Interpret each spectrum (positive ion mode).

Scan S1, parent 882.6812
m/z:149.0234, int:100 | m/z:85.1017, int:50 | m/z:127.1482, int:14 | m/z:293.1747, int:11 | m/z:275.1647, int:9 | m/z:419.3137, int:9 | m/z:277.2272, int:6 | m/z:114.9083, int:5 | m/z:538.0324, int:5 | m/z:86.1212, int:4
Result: By mass alone: 127.1482 C9H19+, 85.1017 C6H13+. No formula scored well. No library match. Elutes at 414 s.

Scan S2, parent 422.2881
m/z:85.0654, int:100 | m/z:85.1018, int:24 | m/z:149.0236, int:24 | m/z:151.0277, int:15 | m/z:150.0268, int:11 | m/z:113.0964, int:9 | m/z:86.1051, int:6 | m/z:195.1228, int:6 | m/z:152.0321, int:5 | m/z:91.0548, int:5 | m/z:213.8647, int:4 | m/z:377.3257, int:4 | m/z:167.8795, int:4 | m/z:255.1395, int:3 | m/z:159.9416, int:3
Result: Ion C24H40NO5+, likely [M+NH4]+ of C24H36O5; structure open. Elutes at 416 s.
Assigned peaks: m/z 85.0654 C5H9O+; m/z 85.1018 C6H13+; m/z 91.0548 C7H7+; m/z 113.0964 C7H13O+; m/z 149.0236 C8H5O3+; m/z 195.1228 C8H19O5+

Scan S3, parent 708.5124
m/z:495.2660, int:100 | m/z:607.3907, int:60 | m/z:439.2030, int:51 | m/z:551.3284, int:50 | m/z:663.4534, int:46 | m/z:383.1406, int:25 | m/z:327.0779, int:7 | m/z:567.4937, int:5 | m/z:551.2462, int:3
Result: Neutral losses: C2H7N to 663.4534. Candidate ion formulas, none certain: C44H71NO4P+, score 0.11. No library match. Elutes at 418 s.

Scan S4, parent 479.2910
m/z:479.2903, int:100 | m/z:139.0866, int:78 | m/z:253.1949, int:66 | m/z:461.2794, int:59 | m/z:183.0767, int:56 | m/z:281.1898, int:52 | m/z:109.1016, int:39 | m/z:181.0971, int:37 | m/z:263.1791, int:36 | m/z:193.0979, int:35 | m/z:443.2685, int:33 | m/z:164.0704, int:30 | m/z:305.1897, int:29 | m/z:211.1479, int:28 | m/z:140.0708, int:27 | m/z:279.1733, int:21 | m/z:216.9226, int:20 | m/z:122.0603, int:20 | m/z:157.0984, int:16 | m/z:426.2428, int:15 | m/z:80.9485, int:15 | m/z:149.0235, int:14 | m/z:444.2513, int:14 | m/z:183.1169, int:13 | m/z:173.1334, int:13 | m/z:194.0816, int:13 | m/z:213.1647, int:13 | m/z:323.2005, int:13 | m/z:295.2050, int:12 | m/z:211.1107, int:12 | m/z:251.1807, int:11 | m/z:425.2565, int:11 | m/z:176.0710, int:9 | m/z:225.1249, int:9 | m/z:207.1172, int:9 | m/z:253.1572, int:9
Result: Likely Ikarugamycin, CCC1C(C)CC2C1C=CC1C3CC=CC(=O)NCCCc4[nH]c(O)c(c4O)C(=O)C=CC3CC12 (C29H38N2O4, [M+H]+). Elutes at 420 s.
Assigned peaks: m/z 109.1016 C8H13+; m/z 122.0603 C7H8NO+; m/z 139.0866 C7H11N2O+; m/z 140.0708 C7H10NO2+; m/z 149.0235 C8H5O3+; m/z 164.0704 C9H10NO2+; m/z 173.1334 C13H17+; m/z 176.0710 C10H10NO2+; m/z 181.0971 C9H13N2O2+; m/z 183.0767 C8H11N2O3+; m/z 183.1169 C14H15+; m/z 193.0979 C10H13N2O2+; m/z 194.0816 C10H12NO3+; m/z 207.1172 C16H15+; m/z 211.1479 C16H19+; m/z 213.1647 C16H21+; m/z 251.1807 C19H23+; m/z 253.1949 C19H25+; m/z 263.1791 C20H23+; m/z 279.1733 C20H23O+; m/z 281.1898 C20H25O+ loss of C9H14N2O3; m/z 295.2050 C21H27O+ loss of C8H12N2O3; m/z 305.1897 C22H25O+ loss of C7H14N2O3; m/z 323.2005 C22H27O2+ loss of C7H12N2O2; m/z 425.2565 C26H35NO4+•; m/z 426.2428 C29H32NO2+ loss of 2 H2O + NH3; m/z 443.2685 C29H35N2O2+ loss of 2 H2O; m/z 461.2794 C29H37N2O3+ loss of H2O; m/z 479.2903 precursor
Chance of each structure for C29H38N2O4 [M+H]+: Ikarugamycin, CCC1C(C)CC2C1C=CC1C3CC=CC(=O)NCCCc4[nH]c(O)c(c4O)C(=O)C=CC3CC12 0.83; pactamide C, CCC1CC2CC3C=CC=CC(=O)NCCCC4NC(=O)C(=C4O)C(=O)C=CC=CCC3C2C1C 0.05; something else 0.12

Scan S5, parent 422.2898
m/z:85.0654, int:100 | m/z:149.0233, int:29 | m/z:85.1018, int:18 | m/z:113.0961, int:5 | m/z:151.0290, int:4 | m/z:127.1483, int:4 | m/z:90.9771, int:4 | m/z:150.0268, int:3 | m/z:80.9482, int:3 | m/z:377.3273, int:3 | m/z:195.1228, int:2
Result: Ion C24H40NO5+, likely [M+NH4]+ of C24H36O5; structure open. Elutes at 421 s.
Assigned peaks: m/z 85.0654 C5H9O+; m/z 85.1018 C6H13+; m/z 113.0961 C7H13O+; m/z 149.0233 C8H5O3+

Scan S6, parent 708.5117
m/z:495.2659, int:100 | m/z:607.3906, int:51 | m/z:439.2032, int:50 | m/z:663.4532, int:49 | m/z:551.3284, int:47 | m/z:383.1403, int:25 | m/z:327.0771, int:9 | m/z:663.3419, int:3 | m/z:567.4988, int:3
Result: Neutral losses: C2H7N to 663.4532. Candidate ion formulas, none certain: C44H71NO4P+, score 0.10. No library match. Elutes at 424 s.

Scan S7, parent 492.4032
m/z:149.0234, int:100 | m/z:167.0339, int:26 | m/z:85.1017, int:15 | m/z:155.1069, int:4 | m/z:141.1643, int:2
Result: [M+NH4]+ of C30H50O4; a weak lead is Diundecyl phthalate, CCCCCCCCCCCOC(=O)c1ccccc1C(=O)OCCCCCCCCCCC or something close to it. Likely class: Benzene and substituted derivatives. Elutes at 425 s.
Assigned peaks: m/z 85.1017 C6H13+; m/z 149.0234 C8H5O3+; m/z 167.0339 C8H7O4+
Chance of each structure for C30H50O4 [M+NH4]+: Diundecyl phthalate, CCCCCCCCCCCOC(=O)c1ccccc1C(=O)OCCCCCCCCCCC 0.52; bis(9-methyldecyl) benzene-1,2-dicarboxylate, CC(C)CCCCCCCCOC(=O)c1ccccc1C(=O)OCCCCCCCCC(C)C 0.03; something else 0.45

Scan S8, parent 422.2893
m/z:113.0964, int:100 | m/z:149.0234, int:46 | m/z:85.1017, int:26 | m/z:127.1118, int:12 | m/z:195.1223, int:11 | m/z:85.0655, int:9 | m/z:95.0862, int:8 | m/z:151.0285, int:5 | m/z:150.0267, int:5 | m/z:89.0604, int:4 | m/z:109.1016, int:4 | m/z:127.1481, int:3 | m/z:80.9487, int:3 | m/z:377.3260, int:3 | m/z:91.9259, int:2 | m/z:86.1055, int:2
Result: Tentative composition C24H40NO5+. This scan alone may not settle the call. Elutes at 426 s.
Assigned peaks: m/z 85.0655 C5H9O+; m/z 85.1017 C6H13+; m/z 95.0862 C7H11+; m/z 113.0964 C7H13O+; m/z 127.1118 C8H15O+; m/z 149.0234 C8H5O3+; m/z 195.1223 C8H19O5+

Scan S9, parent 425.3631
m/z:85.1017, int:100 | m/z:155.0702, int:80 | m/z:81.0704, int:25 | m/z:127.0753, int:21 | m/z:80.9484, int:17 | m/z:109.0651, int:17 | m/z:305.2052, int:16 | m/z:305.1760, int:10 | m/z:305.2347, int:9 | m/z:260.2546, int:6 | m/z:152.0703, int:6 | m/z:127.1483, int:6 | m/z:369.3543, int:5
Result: Likely DINCH, CC(C)CCCCCCOC(=O)C1CCCCC1C(=O)OCCCCCCC(C)C (C26H48O4, [M+H]+). Likely class: Fatty Acyls. Elutes at 427 s.
Assigned peaks: m/z 81.0704 C6H9+; m/z 85.1017 C6H13+; m/z 109.0651 C7H9O+; m/z 127.0753 C7H11O2+; m/z 127.1483 C9H19+; m/z 155.0702 C8H11O3+
Chance of each structure for C26H48O4 [M+H]+: DINCH, CC(C)CCCCCCOC(=O)C1CCCCC1C(=O)OCCCCCCC(C)C 0.80; dinonyl cyclohexane-1,2-dicarboxylate, CCCCCCCCCOC(=O)C1CCCCC1C(=O)OCCCCCCCCC 0.04; something else 0.16

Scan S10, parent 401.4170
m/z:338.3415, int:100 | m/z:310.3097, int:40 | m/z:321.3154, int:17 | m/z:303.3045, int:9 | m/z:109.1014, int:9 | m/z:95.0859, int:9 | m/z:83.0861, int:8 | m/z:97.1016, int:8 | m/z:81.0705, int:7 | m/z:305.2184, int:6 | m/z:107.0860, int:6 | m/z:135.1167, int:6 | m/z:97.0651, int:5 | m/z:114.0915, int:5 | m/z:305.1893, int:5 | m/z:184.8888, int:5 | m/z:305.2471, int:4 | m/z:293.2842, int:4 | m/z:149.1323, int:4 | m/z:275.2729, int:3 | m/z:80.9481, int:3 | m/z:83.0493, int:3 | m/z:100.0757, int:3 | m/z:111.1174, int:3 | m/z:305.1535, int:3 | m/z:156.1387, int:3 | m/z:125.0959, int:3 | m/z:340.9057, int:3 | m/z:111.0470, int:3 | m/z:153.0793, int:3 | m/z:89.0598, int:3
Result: By mass alone: 135.1167 C10H15+, 114.0915 C6H12NO+, 109.1014 C8H13+, 107.0860 C8H11+, 97.1016 C7H13+, 97.0651 C6H9O+, 95.0859 C7H11+, 83.0861 C6H11+, 81.0705 C6H9+. No formula scored well. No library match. Elutes at 429 s.

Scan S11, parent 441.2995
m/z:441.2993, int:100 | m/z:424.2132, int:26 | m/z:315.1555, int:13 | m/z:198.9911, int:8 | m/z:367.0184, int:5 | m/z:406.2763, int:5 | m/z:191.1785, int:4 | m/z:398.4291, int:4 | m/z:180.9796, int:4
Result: Tentative composition C28H41O4+. This scan alone may not settle the call. Elutes at 432 s.

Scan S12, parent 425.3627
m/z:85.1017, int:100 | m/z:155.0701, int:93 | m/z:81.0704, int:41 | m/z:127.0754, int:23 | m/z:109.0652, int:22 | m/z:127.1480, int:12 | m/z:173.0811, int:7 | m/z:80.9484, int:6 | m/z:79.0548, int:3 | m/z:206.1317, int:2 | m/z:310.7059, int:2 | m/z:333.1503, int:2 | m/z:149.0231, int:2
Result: Likely DINCH, CC(C)CCCCCCOC(=O)C1CCCCC1C(=O)OCCCCCCC(C)C (C26H48O4, [M+H]+). Likely class: Fatty Acyls. Elutes at 432 s.
Assigned peaks: m/z 81.0704 C6H9+; m/z 85.1017 C6H13+; m/z 109.0652 C7H9O+; m/z 127.0754 C7H11O2+; m/z 127.1480 C9H19+; m/z 155.0701 C8H11O3+; m/z 173.0811 C8H13O4+
Chance of each structure for C26H48O4 [M+H]+: DINCH, CC(C)CCCCCCOC(=O)C1CCCCC1C(=O)OCCCCCCC(C)C 0.82; dinonyl cyclohexane-1,2-dicarboxylate, CCCCCCCCCOC(=O)C1CCCCC1C(=O)OCCCCCCCCC 0.04; something else 0.14

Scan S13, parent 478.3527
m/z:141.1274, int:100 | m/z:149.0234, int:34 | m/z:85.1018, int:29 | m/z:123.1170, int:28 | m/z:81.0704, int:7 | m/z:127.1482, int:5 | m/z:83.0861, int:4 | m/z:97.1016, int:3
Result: Tentative composition C28H48NO5+. Elutes at 436 s.
Assigned peaks: m/z 81.0704 C6H9+; m/z 83.0861 C6H11+; m/z 85.1018 C6H13+; m/z 123.1170 C9H15+; m/z 127.1482 C9H19+; m/z 141.1274 C9H17O+; m/z 149.0234 C8H5O3+

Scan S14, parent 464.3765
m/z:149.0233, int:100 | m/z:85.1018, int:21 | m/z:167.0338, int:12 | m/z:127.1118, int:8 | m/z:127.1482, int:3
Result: By mass alone: 127.1118 C8H15O+, 85.1018 C6H13+. Candidate ion formulas, none certain: C25H54NO4S+, score 0.29. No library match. Elutes at 437 s.

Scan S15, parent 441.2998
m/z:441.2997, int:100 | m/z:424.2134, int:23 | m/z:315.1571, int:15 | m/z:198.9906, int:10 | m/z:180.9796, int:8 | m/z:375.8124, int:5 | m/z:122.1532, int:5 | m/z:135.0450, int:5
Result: Tentative composition C28H41O4+. This scan alone may not settle the call. Elutes at 437 s.

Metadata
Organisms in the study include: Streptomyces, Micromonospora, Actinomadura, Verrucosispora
MS platform: Q Exactive
Time: 7 days
Medium: medium A1
Extract: ethyl acetate
Method: Q Exactive, C18, positive mode
Strain: PTE-073
Material: bacterial culture crude extract
Title: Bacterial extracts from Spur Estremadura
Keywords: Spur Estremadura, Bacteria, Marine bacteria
